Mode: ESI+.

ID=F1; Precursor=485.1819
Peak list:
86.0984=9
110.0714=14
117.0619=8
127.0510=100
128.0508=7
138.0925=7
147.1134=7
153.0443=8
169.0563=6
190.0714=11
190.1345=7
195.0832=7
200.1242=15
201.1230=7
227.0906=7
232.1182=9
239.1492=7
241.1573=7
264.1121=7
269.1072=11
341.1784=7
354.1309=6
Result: Tentative composition C20H29N4O10+. This scan alone may not settle the call. Elutes at 70 s.

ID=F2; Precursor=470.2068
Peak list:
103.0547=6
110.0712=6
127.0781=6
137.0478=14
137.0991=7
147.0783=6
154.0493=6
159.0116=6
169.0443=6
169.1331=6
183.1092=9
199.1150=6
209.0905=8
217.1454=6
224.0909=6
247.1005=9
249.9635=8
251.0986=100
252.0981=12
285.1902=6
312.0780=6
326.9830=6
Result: Fragments with one fitting formula: 110.0712 C5H8N3+, 103.0547 C8H7+. Elutes at 88 s.

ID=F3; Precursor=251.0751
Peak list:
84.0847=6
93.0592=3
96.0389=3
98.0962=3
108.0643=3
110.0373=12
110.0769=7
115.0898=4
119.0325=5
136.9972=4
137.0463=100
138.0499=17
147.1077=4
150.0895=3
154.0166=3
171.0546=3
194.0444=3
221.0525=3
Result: Formula candidates: C10H11N4O4+ (44% of fragment height). Elutes at 93 s.

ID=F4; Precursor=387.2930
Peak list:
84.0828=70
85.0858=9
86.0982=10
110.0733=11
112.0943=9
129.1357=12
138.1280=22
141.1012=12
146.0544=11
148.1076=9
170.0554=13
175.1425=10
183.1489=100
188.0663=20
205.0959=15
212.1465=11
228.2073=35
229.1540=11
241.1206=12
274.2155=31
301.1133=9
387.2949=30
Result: Likely formula C19H38N4O4 ([M+H]+, ion C19H39N4O4+). This scan alone may not settle the call. Elutes at 136 s.

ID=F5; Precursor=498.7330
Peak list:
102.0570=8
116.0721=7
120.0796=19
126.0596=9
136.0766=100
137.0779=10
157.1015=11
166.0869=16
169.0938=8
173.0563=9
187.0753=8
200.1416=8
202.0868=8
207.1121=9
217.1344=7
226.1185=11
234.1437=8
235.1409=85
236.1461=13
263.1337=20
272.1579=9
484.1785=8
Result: Fragments with one fitting formula: 157.1015 C12H13+, 136.0766 C8H10NO+. Elutes at 146 s.

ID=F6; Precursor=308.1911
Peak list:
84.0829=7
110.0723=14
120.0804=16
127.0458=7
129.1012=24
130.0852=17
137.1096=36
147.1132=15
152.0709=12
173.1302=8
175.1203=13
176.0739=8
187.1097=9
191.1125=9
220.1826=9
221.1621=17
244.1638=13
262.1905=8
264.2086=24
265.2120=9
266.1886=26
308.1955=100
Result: Unknown. Elutes at 147 s.

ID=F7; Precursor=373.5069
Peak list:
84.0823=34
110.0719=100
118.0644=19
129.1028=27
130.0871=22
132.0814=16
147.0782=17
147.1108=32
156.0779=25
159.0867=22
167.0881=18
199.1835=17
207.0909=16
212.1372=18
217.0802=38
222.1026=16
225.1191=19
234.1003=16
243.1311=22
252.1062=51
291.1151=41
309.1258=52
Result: Fragments with one fitting formula: 132.0814 C9H10N+, 130.0871 C6H12NO2+, 129.1028 C6H13N2O+, 118.0644 C8H8N+. Elutes at 148 s.

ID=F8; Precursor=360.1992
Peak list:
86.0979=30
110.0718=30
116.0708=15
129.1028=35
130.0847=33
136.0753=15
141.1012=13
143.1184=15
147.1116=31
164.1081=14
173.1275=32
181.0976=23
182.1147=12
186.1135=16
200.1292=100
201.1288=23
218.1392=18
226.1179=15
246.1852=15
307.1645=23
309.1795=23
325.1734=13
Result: Fragments with one fitting formula: 143.1184 C7H15N2O+, 129.1028 C6H13N2O+, 116.0708 C5H10NO2+. Elutes at 161 s.

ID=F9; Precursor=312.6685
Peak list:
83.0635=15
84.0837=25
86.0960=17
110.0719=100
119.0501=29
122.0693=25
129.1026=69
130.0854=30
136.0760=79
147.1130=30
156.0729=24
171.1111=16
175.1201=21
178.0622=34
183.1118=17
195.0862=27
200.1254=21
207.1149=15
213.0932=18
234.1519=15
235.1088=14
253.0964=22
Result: Fragments with one fitting formula: 86.0960 C5H12N+. Elutes at 162 s.

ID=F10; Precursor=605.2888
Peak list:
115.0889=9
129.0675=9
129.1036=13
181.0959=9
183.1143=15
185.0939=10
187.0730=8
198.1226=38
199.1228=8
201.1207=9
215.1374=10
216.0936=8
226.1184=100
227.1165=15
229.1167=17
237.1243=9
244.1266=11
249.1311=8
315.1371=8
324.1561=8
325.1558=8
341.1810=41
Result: Likely formula C28H40N6O9 ([M+H]+, ion C28H41N6O9+). Class: Polypeptides. This scan alone may not settle the call. Elutes at 167 s.
Chance of each structure for C28H40N6O9 [M+H]+: CC(O)C(N)C(=O)NC(Cc1ccc(O)cc1)C(=O)N1CCCC1C(=O)NC(CCC(N)=O)C(=O)N1CCCC1C(=O)O (in silico) (0.16); other (0.84)

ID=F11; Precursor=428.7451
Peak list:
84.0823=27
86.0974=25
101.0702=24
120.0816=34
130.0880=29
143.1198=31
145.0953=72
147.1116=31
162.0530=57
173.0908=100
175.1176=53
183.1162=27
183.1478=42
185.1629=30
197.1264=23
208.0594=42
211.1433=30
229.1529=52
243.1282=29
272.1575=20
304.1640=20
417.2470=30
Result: Fragments with one fitting formula: 120.0816 C8H10N+, 101.0702 C4H9N2O+, 86.0974 C5H12N+. Elutes at 171 s.

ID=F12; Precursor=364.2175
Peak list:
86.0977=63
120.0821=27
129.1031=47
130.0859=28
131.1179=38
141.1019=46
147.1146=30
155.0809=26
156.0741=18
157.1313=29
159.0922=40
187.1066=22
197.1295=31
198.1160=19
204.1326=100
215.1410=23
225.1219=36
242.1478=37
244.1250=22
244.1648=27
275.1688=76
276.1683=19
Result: Fragments with one fitting formula: 159.0922 C10H11N2+, 129.1031 C6H13N2O+. Elutes at 178 s.

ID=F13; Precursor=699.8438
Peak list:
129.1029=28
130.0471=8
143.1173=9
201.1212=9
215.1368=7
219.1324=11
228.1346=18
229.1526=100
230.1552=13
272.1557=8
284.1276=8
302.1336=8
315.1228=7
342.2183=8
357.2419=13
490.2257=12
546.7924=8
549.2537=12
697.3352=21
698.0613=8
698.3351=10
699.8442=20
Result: Fragments with one fitting formula: 129.1029 C6H13N2O+. Elutes at 178 s.

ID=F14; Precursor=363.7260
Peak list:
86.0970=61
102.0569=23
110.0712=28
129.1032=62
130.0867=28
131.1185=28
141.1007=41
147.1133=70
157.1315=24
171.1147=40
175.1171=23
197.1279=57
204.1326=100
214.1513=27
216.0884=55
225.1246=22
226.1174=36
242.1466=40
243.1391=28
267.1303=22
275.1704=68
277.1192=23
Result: Fragments with one fitting formula: 131.1185 C6H15N2O+, 130.0867 C6H12NO2+, 129.1032 C6H13N2O+, 110.0712 C5H8N3+, 86.0970 C5H12N+. Elutes at 179 s.

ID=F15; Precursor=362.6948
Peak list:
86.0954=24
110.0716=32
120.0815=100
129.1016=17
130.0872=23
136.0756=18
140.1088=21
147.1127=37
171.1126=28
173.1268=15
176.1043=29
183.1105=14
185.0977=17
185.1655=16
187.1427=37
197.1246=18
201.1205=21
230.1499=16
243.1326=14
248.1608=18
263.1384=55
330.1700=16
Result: Fragments with one fitting formula: 147.1127 C6H15N2O2+, 130.0872 C6H12NO2+, 120.0815 C8H10N+. Elutes at 183 s.

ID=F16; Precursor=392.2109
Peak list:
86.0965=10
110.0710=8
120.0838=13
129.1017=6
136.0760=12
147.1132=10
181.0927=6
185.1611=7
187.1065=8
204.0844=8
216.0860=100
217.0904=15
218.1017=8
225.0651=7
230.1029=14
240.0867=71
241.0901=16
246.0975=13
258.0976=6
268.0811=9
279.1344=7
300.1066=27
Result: Fragments with one fitting formula: 136.0760 C8H10NO+, 110.0710 C5H8N3+, 86.0965 C5H12N+. Elutes at 184 s.

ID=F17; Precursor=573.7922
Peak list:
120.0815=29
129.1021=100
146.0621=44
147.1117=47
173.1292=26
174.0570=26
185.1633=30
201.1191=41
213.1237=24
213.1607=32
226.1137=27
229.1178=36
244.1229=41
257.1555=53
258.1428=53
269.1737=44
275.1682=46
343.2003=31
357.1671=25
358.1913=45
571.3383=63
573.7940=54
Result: Fragments with one fitting formula: 120.0815 C8H10N+. Elutes at 184 s.

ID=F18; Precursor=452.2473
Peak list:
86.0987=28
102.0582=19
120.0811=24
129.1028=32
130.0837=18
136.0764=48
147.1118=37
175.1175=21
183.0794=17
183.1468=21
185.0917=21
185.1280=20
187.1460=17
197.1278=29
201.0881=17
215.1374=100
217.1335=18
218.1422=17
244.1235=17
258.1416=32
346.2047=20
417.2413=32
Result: Tentative composition C20H38NO10+. This spectrum alone may not be enough to confirm it. Much of the strong signal is not assigned to this ion. Elutes at 184 s.

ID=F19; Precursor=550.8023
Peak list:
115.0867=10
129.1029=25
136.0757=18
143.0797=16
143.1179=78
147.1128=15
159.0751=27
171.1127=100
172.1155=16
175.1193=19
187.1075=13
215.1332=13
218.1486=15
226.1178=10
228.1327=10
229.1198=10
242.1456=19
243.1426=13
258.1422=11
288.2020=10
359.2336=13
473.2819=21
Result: Fragments with one fitting formula: 147.1128 C6H15N2O2+, 129.1029 C6H13N2O+, 115.0867 C5H11N2O+. Elutes at 194 s.

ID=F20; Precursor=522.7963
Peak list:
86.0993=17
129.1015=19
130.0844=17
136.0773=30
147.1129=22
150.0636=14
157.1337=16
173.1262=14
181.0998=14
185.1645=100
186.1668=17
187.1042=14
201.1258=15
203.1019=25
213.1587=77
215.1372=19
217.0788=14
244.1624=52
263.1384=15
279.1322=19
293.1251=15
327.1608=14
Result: Fragments with one fitting formula: 157.1337 C8H17N2O+, 147.1129 C6H15N2O2+. Elutes at 194 s.

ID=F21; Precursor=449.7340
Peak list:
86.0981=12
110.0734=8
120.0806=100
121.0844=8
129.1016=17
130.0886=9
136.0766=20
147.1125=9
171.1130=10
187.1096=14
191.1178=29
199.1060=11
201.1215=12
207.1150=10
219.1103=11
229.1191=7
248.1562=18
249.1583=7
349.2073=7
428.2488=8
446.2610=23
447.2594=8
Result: Fragments with one fitting formula: 171.1130 C8H15N2O2+, 147.1125 C6H15N2O2+, 136.0766 C8H10NO+, 120.0806 C8H10N+. Elutes at 195 s.

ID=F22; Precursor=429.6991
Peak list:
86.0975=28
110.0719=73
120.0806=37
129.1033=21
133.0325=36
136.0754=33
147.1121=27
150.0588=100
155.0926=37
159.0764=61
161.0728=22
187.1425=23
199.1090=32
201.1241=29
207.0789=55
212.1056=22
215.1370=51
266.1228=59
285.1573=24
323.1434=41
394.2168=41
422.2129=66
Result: Fragments with one fitting formula: 159.0764 C6H11N2O3+, 155.0926 C6H11N4O+, 147.1121 C6H15N2O2+, 120.0806 C8H10N+. Elutes at 196 s.

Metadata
Organism or sample type: Mus musculus
MS platform: maXis 4G
Preparation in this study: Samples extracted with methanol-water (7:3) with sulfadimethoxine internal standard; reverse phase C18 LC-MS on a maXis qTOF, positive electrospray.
Run details: material: caecum; treatment: vehicle; extract: methanol-water (7:3)
Dataset: Bile acids gavage experiment
Keywords: bile acids, mice
MassIVE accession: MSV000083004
